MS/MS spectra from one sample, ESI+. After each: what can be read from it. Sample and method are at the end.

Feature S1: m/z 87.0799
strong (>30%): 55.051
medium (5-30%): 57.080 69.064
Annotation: Tentative composition C5H11O+. Some main peaks are unassigned, so the spectrum may be mixed. Eluted at 11.9 min.

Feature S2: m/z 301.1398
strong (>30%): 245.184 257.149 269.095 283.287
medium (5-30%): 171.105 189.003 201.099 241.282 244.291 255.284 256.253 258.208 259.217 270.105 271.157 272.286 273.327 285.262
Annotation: Tentative composition C16H22NaO4+. This ion alone may not settle the call. Some main peaks are unassigned, so the spectrum may be mixed. Eluted at 11.9 min.

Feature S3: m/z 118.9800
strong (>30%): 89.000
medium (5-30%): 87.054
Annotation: Likely inorganic or metal-containing ion. This scan alone may not settle the call. Eluted at 11.9 min.

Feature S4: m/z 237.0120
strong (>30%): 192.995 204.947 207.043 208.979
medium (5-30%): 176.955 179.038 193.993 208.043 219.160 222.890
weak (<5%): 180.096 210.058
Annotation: Likely inorganic or metal-containing ion. This scan alone may not settle the call. Eluted at 11.9 min.

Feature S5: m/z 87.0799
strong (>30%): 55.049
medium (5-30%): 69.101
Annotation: Ion formula C5H11O+; adduct and structure open. This scan alone may not settle the call. Some main peaks are unassigned, so the spectrum may be mixed. Eluted at 11.9 min.

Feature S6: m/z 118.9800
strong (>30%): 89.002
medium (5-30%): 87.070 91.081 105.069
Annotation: Likely inorganic or metal-containing ion. This scan alone may not settle the call. Eluted at 11.9 min.

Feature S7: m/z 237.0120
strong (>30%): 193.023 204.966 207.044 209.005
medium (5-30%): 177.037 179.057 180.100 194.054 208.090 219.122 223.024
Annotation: Likely inorganic or metal-containing ion. This scan alone may not settle the call. Eluted at 11.9 min.

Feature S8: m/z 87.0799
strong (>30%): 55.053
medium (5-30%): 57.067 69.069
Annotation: C5H11O+; most likely C5H10O as [M+H]+. No structure assigned. Eluted at 11.9 min.
Assigned peaks: m/z 55.053 C4H7+; m/z 69.069 C5H9+
Ranked candidates for C5H10O [M+H]+: Isovaleraldehyde, CC(C)CC=O: 30%; 2-Pentanone, CCCC(C)=O: 9%; 2-methylbutanal, CCC(C)C=O: 7%; 3-Pentanone, CCC(=O)CC: 3%; none of these: 51%

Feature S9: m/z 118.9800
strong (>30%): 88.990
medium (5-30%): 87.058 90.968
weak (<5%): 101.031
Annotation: Likely inorganic or metal-containing ion. This scan alone may not settle the call. Eluted at 12.0 min.

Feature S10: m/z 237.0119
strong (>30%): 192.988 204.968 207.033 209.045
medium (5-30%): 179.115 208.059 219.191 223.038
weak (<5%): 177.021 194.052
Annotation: Likely inorganic or metal-containing ion. This scan alone may not settle the call. Eluted at 12.0 min.

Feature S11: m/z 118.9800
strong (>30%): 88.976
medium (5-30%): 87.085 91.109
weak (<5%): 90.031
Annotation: Likely inorganic or metal-containing ion. Eluted at 12.0 min.

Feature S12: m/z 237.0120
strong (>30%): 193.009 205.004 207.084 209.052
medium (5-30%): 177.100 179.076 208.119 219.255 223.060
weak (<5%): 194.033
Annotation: Likely inorganic or metal-containing ion. This scan alone may not settle the call. Eluted at 12.0 min.

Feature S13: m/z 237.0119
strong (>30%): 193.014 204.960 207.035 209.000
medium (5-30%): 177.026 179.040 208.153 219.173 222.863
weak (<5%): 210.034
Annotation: Likely inorganic or metal-containing ion. This scan alone may not settle the call. Eluted at 12.0 min.

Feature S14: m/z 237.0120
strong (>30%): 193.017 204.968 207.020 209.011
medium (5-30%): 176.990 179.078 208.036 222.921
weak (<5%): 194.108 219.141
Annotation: Likely inorganic or metal-containing ion. This scan alone may not settle the call. Eluted at 12.0 min.

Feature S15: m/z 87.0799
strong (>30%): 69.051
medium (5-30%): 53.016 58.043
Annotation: Tentative composition C5H11O+. This scan alone may not settle the call. Some main peaks are unassigned, so the spectrum may be mixed. Eluted at 12.0 min.

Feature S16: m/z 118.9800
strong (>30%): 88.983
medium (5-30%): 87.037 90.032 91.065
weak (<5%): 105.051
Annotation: Likely inorganic or metal-containing ion. This scan alone may not settle the call. Eluted at 12.0 min.

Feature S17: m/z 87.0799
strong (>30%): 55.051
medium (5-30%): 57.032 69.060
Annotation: Tentative composition C5H11O+. Some main peaks are unassigned, so the spectrum may be mixed. Eluted at 12.0 min.

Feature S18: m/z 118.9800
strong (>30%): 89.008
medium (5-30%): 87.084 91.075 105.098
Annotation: Likely inorganic or metal-containing ion. This scan alone may not settle the call. Eluted at 12.0 min.

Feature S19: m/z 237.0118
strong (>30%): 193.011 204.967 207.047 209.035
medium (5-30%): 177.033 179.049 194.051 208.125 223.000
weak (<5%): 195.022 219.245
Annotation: Likely inorganic or metal-containing ion. This scan alone may not settle the call. Eluted at 12.1 min.

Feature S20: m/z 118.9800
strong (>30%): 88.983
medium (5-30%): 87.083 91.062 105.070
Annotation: Likely inorganic or metal-containing ion. This scan alone may not settle the call. Eluted at 12.1 min.

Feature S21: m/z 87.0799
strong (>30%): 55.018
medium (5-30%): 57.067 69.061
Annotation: Tentative composition C5H11O+. This scan alone may not settle the call. Some main peaks are unassigned, so the spectrum may be mixed. Eluted at 12.1 min.

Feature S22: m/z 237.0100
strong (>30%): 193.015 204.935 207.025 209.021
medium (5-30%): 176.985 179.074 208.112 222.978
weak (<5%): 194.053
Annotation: Likely inorganic or metal-containing ion. This scan alone may not settle the call. Eluted at 12.1 min.

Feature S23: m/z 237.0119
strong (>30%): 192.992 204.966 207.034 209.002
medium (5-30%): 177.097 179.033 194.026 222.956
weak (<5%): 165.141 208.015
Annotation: Likely inorganic or metal-containing ion. This scan alone may not settle the call. Eluted at 12.1 min.

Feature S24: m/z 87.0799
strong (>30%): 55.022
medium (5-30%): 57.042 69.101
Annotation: Tentative composition C5H11O+. This scan alone may not settle the call. Some main peaks are unassigned, so the spectrum may be mixed. Eluted at 12.2 min.

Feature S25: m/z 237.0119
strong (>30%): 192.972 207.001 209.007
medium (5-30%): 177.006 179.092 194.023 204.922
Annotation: Likely inorganic or metal-containing ion. This scan alone may not settle the call. Eluted at 12.2 min.

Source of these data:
Source: Homo sapiens
Acquired on: LTQ Orbitrap Velos (Thermo Scientific)
Material: maternal plasma
Project: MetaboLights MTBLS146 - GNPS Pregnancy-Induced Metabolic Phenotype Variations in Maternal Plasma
